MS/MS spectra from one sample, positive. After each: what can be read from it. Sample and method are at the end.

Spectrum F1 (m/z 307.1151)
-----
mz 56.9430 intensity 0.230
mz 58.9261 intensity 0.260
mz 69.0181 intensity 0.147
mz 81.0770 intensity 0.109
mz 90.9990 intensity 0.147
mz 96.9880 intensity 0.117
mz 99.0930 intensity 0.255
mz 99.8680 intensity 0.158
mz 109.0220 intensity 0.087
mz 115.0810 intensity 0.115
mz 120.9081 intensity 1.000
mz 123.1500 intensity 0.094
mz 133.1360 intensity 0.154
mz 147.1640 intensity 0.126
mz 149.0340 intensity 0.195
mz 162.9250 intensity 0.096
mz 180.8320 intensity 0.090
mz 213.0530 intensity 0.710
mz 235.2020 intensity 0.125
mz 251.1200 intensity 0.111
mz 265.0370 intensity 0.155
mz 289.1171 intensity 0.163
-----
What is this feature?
Best ion formula, uncertain: C14H20NaO6+. Another ion of the same compound would help confirm this. Much of the strong signal is not assigned to this ion. Elutes at 59.1 min.

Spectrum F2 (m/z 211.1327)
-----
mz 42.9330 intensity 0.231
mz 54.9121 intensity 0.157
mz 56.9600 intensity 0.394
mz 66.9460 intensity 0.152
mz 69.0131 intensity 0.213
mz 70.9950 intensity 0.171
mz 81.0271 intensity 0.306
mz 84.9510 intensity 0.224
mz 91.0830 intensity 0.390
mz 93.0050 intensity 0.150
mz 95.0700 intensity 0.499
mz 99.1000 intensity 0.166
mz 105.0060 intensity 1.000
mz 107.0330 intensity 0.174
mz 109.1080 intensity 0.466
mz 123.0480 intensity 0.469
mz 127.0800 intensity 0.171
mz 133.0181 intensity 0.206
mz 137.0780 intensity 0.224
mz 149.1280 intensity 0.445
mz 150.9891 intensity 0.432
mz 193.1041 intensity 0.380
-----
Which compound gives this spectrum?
Best ion formula, uncertain: C12H19O3+. Another ion of the same compound would help confirm this. Much of the strong signal is not assigned to this ion. Elutes at 59.1 min.

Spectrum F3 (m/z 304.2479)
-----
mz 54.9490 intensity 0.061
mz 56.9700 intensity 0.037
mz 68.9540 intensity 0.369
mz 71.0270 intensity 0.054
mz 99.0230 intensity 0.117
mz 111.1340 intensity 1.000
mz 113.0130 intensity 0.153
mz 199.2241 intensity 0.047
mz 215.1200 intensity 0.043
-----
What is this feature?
Best ion formula, uncertain: C16H34NO4+. A better scan would help confirm this. Much of the strong signal is not assigned to this ion. Elutes at 59.1 min.

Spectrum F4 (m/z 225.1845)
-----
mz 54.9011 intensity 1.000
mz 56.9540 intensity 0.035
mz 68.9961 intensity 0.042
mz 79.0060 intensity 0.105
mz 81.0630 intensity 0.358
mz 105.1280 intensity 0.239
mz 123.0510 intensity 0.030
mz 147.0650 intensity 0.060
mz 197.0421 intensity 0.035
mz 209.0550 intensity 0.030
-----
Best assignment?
Best ion formula, uncertain: C14H25O2+. A better scan would help confirm this. Much of the strong signal is not assigned to this ion. Elutes at 59.1 min.

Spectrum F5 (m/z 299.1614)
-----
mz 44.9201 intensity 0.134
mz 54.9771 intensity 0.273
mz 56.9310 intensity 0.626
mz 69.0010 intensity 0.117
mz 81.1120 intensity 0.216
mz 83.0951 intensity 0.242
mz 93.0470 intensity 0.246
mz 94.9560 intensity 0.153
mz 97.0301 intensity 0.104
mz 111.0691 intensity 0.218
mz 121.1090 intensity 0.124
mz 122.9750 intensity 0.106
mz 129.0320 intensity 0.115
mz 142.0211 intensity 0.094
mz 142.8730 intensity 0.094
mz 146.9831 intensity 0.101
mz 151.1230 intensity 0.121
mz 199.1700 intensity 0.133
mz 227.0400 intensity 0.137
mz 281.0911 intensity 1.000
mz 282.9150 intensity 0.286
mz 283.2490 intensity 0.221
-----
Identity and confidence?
Best ion formula, uncertain: C17H24NaO3+. Another ion of the same compound would help confirm this. Elutes at 59.1 min.

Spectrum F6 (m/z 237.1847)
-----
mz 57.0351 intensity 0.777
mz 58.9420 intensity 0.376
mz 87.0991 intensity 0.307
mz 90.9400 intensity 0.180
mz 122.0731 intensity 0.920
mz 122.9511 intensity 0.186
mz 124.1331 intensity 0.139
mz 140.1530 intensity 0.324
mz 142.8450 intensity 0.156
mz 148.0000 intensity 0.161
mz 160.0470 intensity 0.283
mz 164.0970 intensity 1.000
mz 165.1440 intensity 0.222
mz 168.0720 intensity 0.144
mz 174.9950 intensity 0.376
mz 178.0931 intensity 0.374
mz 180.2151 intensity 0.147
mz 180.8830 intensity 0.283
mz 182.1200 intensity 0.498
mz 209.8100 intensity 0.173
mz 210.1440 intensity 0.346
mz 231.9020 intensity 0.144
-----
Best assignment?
Best ion formula, uncertain: C15H25O2+. Much of the strong signal is not assigned to this ion. Elutes at 59.1 min.

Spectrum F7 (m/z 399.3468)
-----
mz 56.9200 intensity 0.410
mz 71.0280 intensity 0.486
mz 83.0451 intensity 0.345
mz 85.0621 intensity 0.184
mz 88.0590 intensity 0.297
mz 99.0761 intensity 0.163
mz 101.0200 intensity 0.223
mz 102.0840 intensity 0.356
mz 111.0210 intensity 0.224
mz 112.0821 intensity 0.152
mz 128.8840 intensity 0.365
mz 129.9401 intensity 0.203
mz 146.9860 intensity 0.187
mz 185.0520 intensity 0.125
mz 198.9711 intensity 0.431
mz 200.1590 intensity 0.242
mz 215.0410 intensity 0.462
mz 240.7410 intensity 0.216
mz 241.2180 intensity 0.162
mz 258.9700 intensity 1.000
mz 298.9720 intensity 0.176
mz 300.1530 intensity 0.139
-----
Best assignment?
Best ion formula, uncertain: C24H47O4+. Much of the strong signal is not assigned to this ion. Elutes at 59.1 min.

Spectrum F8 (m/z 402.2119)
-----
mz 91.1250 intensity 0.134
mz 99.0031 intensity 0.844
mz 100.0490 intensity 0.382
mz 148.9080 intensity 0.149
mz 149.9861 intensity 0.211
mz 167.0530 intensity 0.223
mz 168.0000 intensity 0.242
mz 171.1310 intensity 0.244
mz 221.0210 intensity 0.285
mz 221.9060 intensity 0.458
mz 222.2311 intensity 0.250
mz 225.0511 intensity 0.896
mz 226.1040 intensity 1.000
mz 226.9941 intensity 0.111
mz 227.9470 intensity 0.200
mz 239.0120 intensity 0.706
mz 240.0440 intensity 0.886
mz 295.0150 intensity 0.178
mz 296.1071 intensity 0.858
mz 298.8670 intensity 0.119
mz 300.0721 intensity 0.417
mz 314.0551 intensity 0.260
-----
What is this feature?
Reads as siloxane background ion. A better scan would help confirm this. Elutes at 59.1 min.

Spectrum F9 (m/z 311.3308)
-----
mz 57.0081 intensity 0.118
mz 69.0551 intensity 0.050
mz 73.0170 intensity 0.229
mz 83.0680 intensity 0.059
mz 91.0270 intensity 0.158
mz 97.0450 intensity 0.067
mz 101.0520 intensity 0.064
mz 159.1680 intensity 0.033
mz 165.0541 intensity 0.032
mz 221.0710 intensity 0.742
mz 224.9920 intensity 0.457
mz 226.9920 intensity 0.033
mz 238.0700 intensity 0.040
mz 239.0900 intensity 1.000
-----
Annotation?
Reads as siloxane background ion. A better scan would help confirm this. Elutes at 59.1 min.

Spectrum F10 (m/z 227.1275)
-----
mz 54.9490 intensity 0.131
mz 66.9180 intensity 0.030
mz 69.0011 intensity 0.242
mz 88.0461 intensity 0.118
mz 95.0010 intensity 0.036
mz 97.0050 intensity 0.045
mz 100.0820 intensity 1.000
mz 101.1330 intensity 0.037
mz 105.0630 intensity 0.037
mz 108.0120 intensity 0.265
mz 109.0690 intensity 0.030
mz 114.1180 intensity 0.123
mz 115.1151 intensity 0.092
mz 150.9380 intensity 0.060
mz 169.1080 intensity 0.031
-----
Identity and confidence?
The ion is C12H19O4+. A better scan would help confirm this. Much of the strong signal is not assigned to this ion. Elutes at 59.1 min.

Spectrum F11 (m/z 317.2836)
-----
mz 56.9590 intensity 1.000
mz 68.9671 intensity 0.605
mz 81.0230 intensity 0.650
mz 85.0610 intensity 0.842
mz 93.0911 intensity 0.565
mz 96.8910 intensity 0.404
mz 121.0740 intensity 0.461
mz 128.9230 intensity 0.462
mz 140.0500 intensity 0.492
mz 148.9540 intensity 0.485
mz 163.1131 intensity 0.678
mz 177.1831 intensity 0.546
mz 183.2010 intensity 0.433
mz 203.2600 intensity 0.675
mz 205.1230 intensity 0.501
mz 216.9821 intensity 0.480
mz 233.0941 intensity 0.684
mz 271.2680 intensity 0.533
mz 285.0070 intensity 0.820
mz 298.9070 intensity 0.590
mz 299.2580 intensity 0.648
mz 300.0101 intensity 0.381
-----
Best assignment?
Unknown. Elutes at 59.1 min.

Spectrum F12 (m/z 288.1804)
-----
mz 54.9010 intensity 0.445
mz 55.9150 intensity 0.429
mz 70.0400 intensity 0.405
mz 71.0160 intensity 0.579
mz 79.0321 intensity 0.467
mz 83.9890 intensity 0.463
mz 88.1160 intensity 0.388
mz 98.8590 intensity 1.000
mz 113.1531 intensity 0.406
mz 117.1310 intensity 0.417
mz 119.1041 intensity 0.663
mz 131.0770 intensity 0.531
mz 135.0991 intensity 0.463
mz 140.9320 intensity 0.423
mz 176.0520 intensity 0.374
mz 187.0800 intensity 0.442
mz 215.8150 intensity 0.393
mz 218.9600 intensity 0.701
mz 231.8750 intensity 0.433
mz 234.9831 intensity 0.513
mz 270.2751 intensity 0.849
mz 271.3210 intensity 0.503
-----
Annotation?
Not annotated. Elutes at 59.1 min.

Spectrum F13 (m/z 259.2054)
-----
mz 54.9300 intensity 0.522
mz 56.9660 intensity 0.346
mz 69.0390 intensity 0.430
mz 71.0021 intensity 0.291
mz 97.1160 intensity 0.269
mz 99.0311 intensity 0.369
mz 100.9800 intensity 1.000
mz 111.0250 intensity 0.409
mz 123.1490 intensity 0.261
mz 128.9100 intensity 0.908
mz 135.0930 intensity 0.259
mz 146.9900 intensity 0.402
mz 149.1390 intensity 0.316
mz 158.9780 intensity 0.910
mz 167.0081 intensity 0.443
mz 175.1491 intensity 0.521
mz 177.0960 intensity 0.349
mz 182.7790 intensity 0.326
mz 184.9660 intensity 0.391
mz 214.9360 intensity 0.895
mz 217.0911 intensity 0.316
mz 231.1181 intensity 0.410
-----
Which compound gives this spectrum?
Unknown. Elutes at 59.1 min.

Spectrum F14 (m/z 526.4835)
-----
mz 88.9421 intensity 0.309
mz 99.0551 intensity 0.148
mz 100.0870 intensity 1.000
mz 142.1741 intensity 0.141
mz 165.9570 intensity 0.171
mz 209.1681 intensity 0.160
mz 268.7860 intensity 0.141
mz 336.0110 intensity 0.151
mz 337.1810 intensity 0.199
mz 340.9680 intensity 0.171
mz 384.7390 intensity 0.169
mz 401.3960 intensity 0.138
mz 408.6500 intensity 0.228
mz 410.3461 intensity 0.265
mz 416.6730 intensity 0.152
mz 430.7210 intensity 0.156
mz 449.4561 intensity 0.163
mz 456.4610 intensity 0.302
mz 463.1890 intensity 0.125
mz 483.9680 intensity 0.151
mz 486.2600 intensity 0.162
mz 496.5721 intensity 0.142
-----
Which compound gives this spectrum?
Unassigned. Elutes at 59.1 min.

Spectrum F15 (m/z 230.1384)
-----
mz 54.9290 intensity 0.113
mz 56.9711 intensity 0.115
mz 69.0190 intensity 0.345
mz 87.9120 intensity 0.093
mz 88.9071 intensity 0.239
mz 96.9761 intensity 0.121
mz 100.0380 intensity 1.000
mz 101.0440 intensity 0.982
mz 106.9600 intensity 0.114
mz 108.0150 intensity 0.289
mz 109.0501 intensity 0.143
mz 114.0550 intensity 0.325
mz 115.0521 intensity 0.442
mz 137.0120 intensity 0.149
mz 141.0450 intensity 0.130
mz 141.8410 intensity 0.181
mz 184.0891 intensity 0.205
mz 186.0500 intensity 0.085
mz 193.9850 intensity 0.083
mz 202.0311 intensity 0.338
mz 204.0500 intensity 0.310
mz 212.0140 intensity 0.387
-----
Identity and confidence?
Best ion formula, uncertain: C11H20NO4+. Elutes at 59.1 min.

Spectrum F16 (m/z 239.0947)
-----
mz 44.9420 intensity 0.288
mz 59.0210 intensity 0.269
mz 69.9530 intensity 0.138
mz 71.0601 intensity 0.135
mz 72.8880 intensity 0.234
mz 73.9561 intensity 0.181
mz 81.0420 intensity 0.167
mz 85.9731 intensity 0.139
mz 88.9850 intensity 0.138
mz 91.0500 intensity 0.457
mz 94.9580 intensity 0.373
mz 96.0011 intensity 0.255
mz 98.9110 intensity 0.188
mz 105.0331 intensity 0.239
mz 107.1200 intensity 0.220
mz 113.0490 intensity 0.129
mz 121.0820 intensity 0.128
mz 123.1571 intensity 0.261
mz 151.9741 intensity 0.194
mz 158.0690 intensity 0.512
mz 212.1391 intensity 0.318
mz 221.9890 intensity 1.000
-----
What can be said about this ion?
No annotation. Elutes at 59.1 min.

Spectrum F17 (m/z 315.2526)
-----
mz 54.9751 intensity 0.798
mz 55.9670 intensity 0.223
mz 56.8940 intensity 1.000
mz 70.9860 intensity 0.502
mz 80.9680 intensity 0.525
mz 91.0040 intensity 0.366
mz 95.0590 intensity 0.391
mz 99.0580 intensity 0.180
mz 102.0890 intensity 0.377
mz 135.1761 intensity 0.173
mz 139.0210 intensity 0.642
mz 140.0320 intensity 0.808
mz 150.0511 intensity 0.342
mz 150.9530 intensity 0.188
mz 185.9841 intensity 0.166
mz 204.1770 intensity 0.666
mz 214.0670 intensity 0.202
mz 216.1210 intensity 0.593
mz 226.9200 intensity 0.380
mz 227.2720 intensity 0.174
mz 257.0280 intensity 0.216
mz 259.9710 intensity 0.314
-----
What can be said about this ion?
Best ion formula, uncertain: C18H35O4+. This spectrum alone may not be enough to confirm it. Much of the strong signal is not assigned to this ion. Elutes at 59.1 min.

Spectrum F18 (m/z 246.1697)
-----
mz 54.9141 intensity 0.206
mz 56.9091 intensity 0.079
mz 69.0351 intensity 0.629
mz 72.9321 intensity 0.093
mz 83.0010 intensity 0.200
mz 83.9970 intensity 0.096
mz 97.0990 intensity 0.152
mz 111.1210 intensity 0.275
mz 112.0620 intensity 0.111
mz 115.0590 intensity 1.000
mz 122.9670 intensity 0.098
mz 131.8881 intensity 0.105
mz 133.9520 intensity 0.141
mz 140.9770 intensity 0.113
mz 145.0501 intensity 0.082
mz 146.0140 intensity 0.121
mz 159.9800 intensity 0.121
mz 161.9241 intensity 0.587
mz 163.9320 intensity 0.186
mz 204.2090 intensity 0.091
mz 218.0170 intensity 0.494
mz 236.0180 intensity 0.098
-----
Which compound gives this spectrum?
Best ion formula, uncertain: C12H24NO4+. Much of the strong signal is not assigned to this ion. Elutes at 59.1 min.

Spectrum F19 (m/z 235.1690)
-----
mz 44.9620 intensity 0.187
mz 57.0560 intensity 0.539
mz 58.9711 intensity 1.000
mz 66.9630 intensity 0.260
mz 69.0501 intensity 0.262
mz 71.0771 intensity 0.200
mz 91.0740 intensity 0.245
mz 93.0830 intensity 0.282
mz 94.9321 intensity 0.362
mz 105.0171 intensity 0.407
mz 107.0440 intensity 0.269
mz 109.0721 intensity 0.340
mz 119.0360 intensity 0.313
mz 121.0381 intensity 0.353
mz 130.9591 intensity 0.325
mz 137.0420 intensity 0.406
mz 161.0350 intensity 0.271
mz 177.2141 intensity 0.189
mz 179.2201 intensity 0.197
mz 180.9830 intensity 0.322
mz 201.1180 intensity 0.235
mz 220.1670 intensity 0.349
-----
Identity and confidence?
Best ion formula, uncertain: C15H23O2+. Much of the strong signal is not assigned to this ion. Elutes at 59.1 min.

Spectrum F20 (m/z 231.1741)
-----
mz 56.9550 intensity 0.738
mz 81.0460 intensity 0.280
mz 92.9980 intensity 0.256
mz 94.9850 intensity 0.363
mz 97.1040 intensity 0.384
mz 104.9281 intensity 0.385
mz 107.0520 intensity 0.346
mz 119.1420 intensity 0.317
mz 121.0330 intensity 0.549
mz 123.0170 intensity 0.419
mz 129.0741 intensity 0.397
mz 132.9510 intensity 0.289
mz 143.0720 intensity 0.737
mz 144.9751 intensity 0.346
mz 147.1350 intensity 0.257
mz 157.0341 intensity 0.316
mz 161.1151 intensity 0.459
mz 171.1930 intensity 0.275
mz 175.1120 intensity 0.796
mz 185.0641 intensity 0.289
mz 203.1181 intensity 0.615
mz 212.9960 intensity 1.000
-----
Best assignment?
Best ion formula, uncertain: C16H23O+. This spectrum alone may not be enough to confirm it. Much of the strong signal is not assigned to this ion. Elutes at 59.1 min.

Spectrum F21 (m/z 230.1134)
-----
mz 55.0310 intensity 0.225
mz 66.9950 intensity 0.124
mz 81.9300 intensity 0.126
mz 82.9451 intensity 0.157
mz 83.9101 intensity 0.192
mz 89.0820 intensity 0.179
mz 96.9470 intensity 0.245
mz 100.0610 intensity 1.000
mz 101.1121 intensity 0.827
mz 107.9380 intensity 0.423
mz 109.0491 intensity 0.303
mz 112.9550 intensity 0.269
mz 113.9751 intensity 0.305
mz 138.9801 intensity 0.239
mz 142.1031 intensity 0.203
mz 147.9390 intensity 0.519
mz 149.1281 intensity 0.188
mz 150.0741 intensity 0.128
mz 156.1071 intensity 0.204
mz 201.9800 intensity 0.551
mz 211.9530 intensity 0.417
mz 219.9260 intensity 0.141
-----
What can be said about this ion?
Not annotated. Elutes at 59.1 min.

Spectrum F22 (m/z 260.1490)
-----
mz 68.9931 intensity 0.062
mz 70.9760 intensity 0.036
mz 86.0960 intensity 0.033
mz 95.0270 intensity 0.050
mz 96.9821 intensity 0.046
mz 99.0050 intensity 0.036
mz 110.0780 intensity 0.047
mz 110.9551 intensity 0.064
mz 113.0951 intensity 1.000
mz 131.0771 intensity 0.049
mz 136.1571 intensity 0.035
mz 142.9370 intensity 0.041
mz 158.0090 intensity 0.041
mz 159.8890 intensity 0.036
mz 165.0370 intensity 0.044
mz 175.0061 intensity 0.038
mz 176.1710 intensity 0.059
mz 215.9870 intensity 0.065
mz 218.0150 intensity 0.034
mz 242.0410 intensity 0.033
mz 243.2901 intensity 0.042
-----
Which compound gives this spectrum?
Best ion formula, uncertain: C12H22NO5+. Elutes at 59.1 min.
Peak formulas, by exact mass: m/z 113.0951 C7H13O+ loss of C5H9NO4

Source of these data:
Species: Homo sapiens
MS platform: Orbitrap Eclipse
Preparation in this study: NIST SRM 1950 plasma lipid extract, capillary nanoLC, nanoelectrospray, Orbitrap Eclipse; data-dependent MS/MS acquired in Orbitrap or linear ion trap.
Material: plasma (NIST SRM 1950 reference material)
Method: MS/MS in quadrupole linear ion trap
Study: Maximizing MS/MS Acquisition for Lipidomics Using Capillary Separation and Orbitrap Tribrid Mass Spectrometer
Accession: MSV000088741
